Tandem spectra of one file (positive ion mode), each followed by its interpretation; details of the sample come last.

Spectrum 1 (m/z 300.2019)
strong (>30%): 89.060 [C4H9O2+ (piece *CCOCCO)]
medium (5-30%): 133.086 [C6H13O3+ (piece *CCOCCOCCO)] 157.076 178.227 177.054
weak (<5%): 155.038 87.044 130.065 84.960 91.054 209.081 117.070 145.064 70.065
ID: [M+NH4]+ of C12H26O7, probably Hexaethylene glycol, OCCOCCOCCOCCOCCOCCO. Class: Organooxygen compounds. Collision energy 40.
Candidates for C12H26O7 [M+NH4]+, with the chance of each: Hexaethylene glycol, OCCOCCOCCOCCOCCOCCO (84%); none of these (16%)

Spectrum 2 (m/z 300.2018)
strong (>30%): 89.060 [C4H9O2+]
medium (5-30%): 133.086 [C6H13O3+] 199.075 84.960 157.076 177.054
weak (<5%): 201.918 85.028 [C4H5O2+] 220.105 155.037 109.065 241.085 255.065 70.065
ID: Tentatively Hexaethylene glycol, OCCOCCOCCOCCOCCOCCO (C12H26O7, [M+NH4]+). A better scan would help confirm this. Collision energy 40.
Candidates for C12H26O7 [M+NH4]+, with the chance of each: Hexaethylene glycol, OCCOCCOCCOCCOCCOCCO (52%); none of these (48%)

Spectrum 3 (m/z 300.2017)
strong (>30%): 89.060 [C4H9O2+ (piece *CCOCCO)]
medium (5-30%): 133.086 [C6H13O3+ (piece *CCOCCOCCO)] 157.076
weak (<5%): 84.960 201.919 87.044 130.065 56.965 70.065 254.848 81.070 136.069 267.789 184.003
ID: [M+NH4]+ of C12H26O7, probably Hexaethylene glycol, OCCOCCOCCOCCOCCOCCO. Class: Organooxygen compounds. Collision energy 40.
Candidates for C12H26O7 [M+NH4]+, with the chance of each: Hexaethylene glycol, OCCOCCOCCOCCOCCOCCO (87%); none of these (13%)

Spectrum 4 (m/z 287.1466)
strong (>30%): 215.125 [C9H20NaO4+]
medium (5-30%): 287.147 [C12H24NaO6+ precursor] 155.038 173.048 56.965 84.960 208.883 216.891 163.028 159.080 [C11H11O+] 226.893
weak (<5%): 253.910 105.070 [C8H9+] 215.907
ID: Ion C12H24NaO6+, likely [M+Na]+ of C12H24O6; structure open. A better scan would help confirm this. Collision energy 40.

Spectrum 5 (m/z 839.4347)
strong (>30%): 310.176 [C15H24N3O4+] 213.124 303.101
medium (5-30%): 174.059 [C7H12NO2S+] 129.102 [C6H13N2O+] 195.113 102.055 [C4H8NO2+] 146.063 [C6H12NOS+] 126.055 [C6H8NO2+] 228.171 [C11H22N3O2+] 70.065 [C4H8N+] 402.170
weak (<5%): 72.081 [C4H10N+] 377.726
ID: Ion C38H63N8O11S+, likely [M+H]+ of C38H62N8O11S; structure open. Collision energy 30.
Candidates for C38H62N8O11S [M+H]+, with the chance of each: CSCCC(NC(C)=O)C(=O)NC(CCC(=O)O)C(=O)NC(C(=O)NC(CCCCN)C(=O)N1CCCC1C(=O)N1CCCC1C(=O)N1CCCC1C(=O)O)C(C)C (in silico) (12%); none of these (88%)

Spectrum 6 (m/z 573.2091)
strong (>30%): 351.171 [C21H23N2O3+] 397.177 [C22H25N2O5+]
medium (5-30%): 509.193 [C27H29N2O8+] 348.108 [C17H18NO7+] 527.202 [C27H31N2O9+] 366.119 [C17H20NO8+] 190.087 [C11H12NO2+]
weak (<5%): 222.206 178.227 212.190 104.983 173.084 361.186 540.781
ID: [M+H]+ of C28H32N2O11; a weak lead is O=C(CN1C(=O)C(NC(CCc2ccccc2)C(=O)O)CCc2ccccc21)OC1OC(C(=O)O)C(O)C(O)C1O or something close to it. Class: Carboxylic acids and derivatives. Collision energy 30.
Candidates for C28H32N2O11 [M+H]+, with the chance of each: O=C(CN1C(=O)C(NC(CCc2ccccc2)C(=O)O)CCc2ccccc21)OC1OC(C(=O)O)C(O)C(O)C1O (58%); O=C(O)CN1C(=O)C(NC(CCc2ccccc2)C(=O)OC2OC(C(=O)O)C(O)C(O)C2O)CCc2ccccc21 (in silico) (4%); none of these (38%)

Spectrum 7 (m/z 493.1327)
strong (>30%): 317.100 [C15H18NaO6+]
medium (5-30%): 317.066 [C16H13O7+]
weak (<5%): 198.092 317.151 255.099 297.088 299.090 164.071 126.092 299.139 216.900 291.750 439.835 229.912
ID: Ion C21H26NaO12+, likely [M+Na]+ of C21H26O12; structure open. Collision energy 30.

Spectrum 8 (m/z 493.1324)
strong (>30%): 317.100 [C15H18NaO6+]
medium (5-30%): 126.092 317.150 164.071 299.140
weak (<5%): 297.089 420.139 105.046 352.398 255.099 69.990 201.155 117.133 323.079
ID: Ion C21H26NaO12+, likely [M+Na]+ of C21H26O12; structure open. Collision energy 30.

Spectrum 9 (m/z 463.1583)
strong (>30%): 287.126 [C15H20NaO4+]
weak (<5%): 287.091 178.227 269.034 245.070 251.023 267.060 374.881 449.504 415.079 453.802
ID: Ion C21H28NaO10+, likely [M+Na]+ of C21H28O10; structure open. Collision energy 30.

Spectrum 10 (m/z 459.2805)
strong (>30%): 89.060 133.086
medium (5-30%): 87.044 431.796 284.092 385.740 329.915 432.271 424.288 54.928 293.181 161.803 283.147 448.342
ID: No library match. No formula scored well. Small ions: 133.086 C6H13O3+, 89.060 C4H9O2+, 87.044 C4H7O2+. Collision energy 30.

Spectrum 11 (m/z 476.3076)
strong (>30%): 476.307 [C20H46NO11+ precursor] 459.280 [C20H43O11+]
medium (5-30%): 178.229 413.183
weak (<5%): 459.851 99.092 400.454 460.281 89.977 59.915 136.053 112.139 378.294 213.092
ID: [M+NH4]+ of C20H42O11, probably decaethylene glycol, OCCOCCOCCOCCOCCOCCOCCOCCOCCOCCO. Class: Organooxygen compounds. A better scan would help confirm this. Collision energy 10.
Candidates for C20H42O11 [M+NH4]+, with the chance of each: decaethylene glycol, OCCOCCOCCOCCOCCOCCOCCOCCOCCOCCO (78%); none of these (22%)

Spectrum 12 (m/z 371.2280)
strong (>30%): 89.060 [C4H9O2+] 133.086 [C6H13O3+]
medium (5-30%): 195.100 291.142 190.058 189.055
weak (<5%): 102.091 270.015 195.113 269.010 87.044 292.152 178.229 311.117
ID: Tentative composition C16H35O9+. A better scan would help confirm this. Collision energy 30.

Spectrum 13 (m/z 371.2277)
strong (>30%): 89.060 [C4H9O2+] 133.086 [C6H13O3+]
medium (5-30%): 195.100 129.055 [C6H9O3+] 307.071 111.044 [C6H7O2+]
weak (<5%): 87.044 [C4H7O2+] 189.054 142.138 348.970 97.071 297.690 340.177 325.082
ID: Tentative composition C16H35O9+. A better scan would help confirm this. Collision energy 30.

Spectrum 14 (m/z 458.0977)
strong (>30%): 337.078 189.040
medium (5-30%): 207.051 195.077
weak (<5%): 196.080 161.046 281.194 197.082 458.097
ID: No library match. Tentative formulas, best first: C19H25ClN3O4S2+ (score 0.31, explains 96%). Collision energy 20.

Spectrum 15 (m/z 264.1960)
strong (>30%): 58.065 [C3H8N+]
medium (5-30%): 56.965
weak (<5%): 84.960 91.054
ID: [M+H]+ of C16H25NO2; a weak lead is Tramadol, COc1cccc(C2(O)CCCCC2CN(C)C)c1 or something close to it. Collision energy 60.
Candidates for C16H25NO2 [M+H]+, with the chance of each: Tramadol, COc1cccc(C2(O)CCCCC2CN(C)C)c1 (33%); Desvenlafaxine, CN(C)CC(c1ccc(O)cc1)C1(O)CCCCC1 (12%); CC1CCCC(CN(C)C)C1(O)c1cccc(O)c1 (4%); none of these (51%)

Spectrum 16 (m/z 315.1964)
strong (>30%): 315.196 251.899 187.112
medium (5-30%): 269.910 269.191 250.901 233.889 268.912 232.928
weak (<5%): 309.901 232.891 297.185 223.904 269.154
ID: Ion formula C20H27O3+; adduct and structure open. Collision energy 20.

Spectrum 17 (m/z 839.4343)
strong (>30%): 310.177 [C15H24N3O4+] 402.170
medium (5-30%): 303.101 129.102 [C6H13N2O+] 228.171 [C11H22N3O2+]
weak (<5%): 174.058 [C7H12NO2S+] 374.175 438.272 [C21H36N5O5+] 213.123 530.265 627.318
ID: Tentative composition C38H63N8O11S+. A better scan would help confirm this. Collision energy 20.

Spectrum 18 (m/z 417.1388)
strong (>30%): 400.112 [C17H19N3NaO7+]
medium (5-30%): 374.133 [C16H21N3NaO6+] 259.048 382.102
weak (<5%): 249.109 241.141 356.122 269.042
ID: Ion C17H22N4NaO7+, likely [M+Na]+ of C17H22N4O7; structure open. Another ion of the same compound would help confirm this. Collision energy 30.

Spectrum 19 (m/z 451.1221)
strong (>30%): 275.089 [C13H16NaO5+]
medium (5-30%): 275.161 451.122 [C19H24NaO11+ precursor] 229.084 [C12H14NaO3+] 275.125 [C14H20NaO4+]
weak (<5%): 405.116
ID: Ion C19H24NaO11+, likely [M+Na]+ of C19H24O11; structure open. Collision energy 20.
Candidates for C19H24O11 [M+Na]+, with the chance of each: CC(C)=CCc1c(OC2OC(C(=O)O)C(O)C(O)C2O)cc(O)c(CC(=O)O)c1O (5%); CC(C)=CCc1c(O)cc(OC2OC(C(=O)O)C(O)C(O)C2O)c(CC(=O)O)c1O (5%); none of these (90%)

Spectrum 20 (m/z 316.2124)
strong (>30%): 316.213 [C16H30NO5+ precursor] 113.096 [C7H13O+]
medium (5-30%): 95.086 [C7H11+] 275.003 298.144 188.115 257.139 [C13H21O5+] 293.014 85.029 [C4H5O2+] 251.899 60.081 [C3H10N+]
weak (<5%): 130.050 [C5H8NO3+] 187.112 [C13H15O+] 232.929
ID: Tentative composition C16H30NO5+. Collision energy 25.

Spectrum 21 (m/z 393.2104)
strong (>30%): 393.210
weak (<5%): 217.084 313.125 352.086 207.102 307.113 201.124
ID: Tentative composition C16H34NaO9+. Another ion of the same compound would help confirm this. Collision energy 25.

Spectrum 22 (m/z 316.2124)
strong (>30%): 113.096 [C7H13O+] 95.086 [C7H11+] 316.214 [C16H30NO5+ precursor]
medium (5-30%): 188.115 123.056 232.928 85.029 [C4H5O2+] 60.081 [C3H10N+] 223.904 275.004 178.227 187.112 [C13H15O+] 251.899 257.139 [C13H21O5+]
ID: Tentative composition C16H30NO5+. Collision energy 30.

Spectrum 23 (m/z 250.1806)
strong (>30%): 250.180 [C15H24NO2+ precursor]
medium (5-30%): 58.065 [C3H8N+] 232.170 [C15H22NO+]
weak (<5%): 226.926 245.928 245.087 244.929 232.096 209.081 132.844 227.077 237.244 226.954 155.829
ID: Tentatively N,O-Desmethyltramadol, CN(C)CC1CCCCC1(O)c1cccc(O)c1 (C15H23NO2, [M+H]+). Collision energy 10.
Candidates for C15H23NO2 [M+H]+, with the chance of each: N,O-Desmethyltramadol, CN(C)CC1CCCCC1(O)c1cccc(O)c1 (54%); none of these (46%)

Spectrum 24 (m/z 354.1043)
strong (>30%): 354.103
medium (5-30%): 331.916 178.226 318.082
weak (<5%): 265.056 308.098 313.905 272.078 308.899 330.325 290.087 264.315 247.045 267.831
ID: Ion formula C13H24NO6S2+; adduct and structure open. A better scan would help confirm this. Collision energy 10.

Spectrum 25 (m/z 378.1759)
strong (>30%): 185.117 [C10H17O3+] 167.107 [C10H15O2+] 335.124
medium (5-30%): 291.135 355.048 178.224 203.070 202.144 [C10H20NO3+] 150.989 131.980 330.818 92.019 83.944 243.208
ID: Ion formula C16H28NO9+; adduct and structure open. A better scan would help confirm this. Collision energy 10.

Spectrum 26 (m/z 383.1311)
strong (>30%): 383.132 [C16H24NaO9+ precursor] 207.099 [C10H16NaO3+]
medium (5-30%): 207.066 [C11H11O4+]
weak (<5%): 309.237 307.833 354.899 161.035 379.141 54.952 199.106 323.081 337.060 323.826
ID: Ion C16H24NaO9+, likely [M+Na]+ of C16H24O9; structure open. A better scan would help confirm this. Collision energy 10.
Candidates for C16H24O9 [M+Na]+, with the chance of each: CC(=CC1C(C(=O)OC2OC(C(=O)O)C(O)C(O)C2O)C1(C)C)CO (11%); none of these (89%)

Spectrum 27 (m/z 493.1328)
strong (>30%): 493.133 [C21H26NaO12+ precursor] 317.100 [C15H18NaO6+]
medium (5-30%): 317.066 [C16H13O7+]
weak (<5%): 431.096 433.933 288.986 303.359 191.801 250.262 410.657 178.193 223.913 173.088 142.168
ID: Ion C21H26NaO12+, likely [M+Na]+ of C21H26O12; structure open. A better scan would help confirm this. Collision energy 10.

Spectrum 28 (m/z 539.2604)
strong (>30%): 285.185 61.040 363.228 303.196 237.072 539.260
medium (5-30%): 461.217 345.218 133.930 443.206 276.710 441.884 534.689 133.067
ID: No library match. Tentative formulas, best first: C26H39N2O10+ (score 0.47, explains 63%). Precursor loses C6H8O6 to 363.228. Collision energy 10.

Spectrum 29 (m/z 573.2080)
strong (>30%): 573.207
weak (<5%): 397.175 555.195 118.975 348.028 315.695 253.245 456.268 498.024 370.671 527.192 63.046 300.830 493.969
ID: Ion formula C28H33N2O11+; adduct and structure open. A better scan would help confirm this. Collision energy 10.

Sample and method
Source given for the study: Homo sapiens
Title: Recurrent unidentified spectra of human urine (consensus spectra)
